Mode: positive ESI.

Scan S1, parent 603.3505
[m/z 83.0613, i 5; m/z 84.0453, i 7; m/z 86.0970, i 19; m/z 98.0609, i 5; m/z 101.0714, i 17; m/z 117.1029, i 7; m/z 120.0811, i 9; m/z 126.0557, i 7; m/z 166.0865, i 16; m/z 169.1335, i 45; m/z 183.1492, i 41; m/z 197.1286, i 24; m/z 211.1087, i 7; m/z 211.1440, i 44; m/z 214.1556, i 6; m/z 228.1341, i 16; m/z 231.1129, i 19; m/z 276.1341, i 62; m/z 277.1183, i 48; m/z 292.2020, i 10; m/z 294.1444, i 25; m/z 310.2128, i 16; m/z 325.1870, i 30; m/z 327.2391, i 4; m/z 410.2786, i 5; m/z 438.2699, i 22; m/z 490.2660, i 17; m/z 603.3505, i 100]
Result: By mass alone: 126.0557 C6H8NO2+, 120.0811 C8H10N+, 117.1029 C5H13N2O+, 101.0714 C4H9N2O+, 86.0970 C5H12N+. Commonly read as 120.0811 (phenylalanine immonium), 86.0970 (leucine or isoleucine immonium), though other structures fit. Candidate ion formulas, none certain: C30H47N6O7+, score 0.10. Observed at 308 s.

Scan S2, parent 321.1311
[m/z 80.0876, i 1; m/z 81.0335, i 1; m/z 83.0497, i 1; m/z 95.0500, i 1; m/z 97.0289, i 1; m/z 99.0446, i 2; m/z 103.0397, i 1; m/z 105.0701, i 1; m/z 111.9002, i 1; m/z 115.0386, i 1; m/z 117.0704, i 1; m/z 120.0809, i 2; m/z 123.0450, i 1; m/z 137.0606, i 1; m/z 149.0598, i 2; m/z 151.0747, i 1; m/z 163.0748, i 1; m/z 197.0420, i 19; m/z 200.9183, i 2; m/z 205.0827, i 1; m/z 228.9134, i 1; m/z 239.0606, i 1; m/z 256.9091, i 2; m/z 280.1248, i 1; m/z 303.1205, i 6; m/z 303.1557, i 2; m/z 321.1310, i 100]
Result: Losses from the precursor: H2O to 303.1205. By mass alone: 137.0606 C8H9O2+, 120.0809 C8H10N+, 117.0704 C9H9+, 105.0701 C8H9+, 103.0397 C4H7O3+, 99.0446 C5H7O2+, 97.0289 C5H5O2+, 83.0497 C5H7O+, 81.0335 C5H5O+. Candidate ion formulas, none certain: C15H22NaO6+, score 0.10. Observed at 309 s.

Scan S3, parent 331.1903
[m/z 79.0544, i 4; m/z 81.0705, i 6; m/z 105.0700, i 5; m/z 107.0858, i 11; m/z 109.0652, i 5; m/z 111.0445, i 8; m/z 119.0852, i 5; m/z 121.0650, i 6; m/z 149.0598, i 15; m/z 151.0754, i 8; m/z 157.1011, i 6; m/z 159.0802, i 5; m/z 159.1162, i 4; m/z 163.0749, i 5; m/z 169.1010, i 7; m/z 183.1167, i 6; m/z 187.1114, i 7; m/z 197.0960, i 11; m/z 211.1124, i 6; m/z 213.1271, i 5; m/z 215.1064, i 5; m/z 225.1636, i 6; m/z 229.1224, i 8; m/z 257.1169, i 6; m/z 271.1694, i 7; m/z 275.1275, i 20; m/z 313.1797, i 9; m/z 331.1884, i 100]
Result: Losses from the precursor: H2O to 313.1797, C4H8 to 275.1275, C2H4O2 to 271.1694. By mass alone: 121.0650 C8H9O+, 111.0445 C6H7O2+, 109.0652 C7H9O+, 107.0858 C8H11+, 105.0700 C8H9+, 81.0705 C6H9+, 79.0544 C6H7+. Observed at 318 s.

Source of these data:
Sample origin: Pseudo-nitzschia antarctica
MS platform: Q Exactive
This injection: method: Q Exactive, positive mode, top5 DDA; material: cell extract; extract: 20% methanol
Title: Pseudonitzschia Cell Extracts 191228
Repository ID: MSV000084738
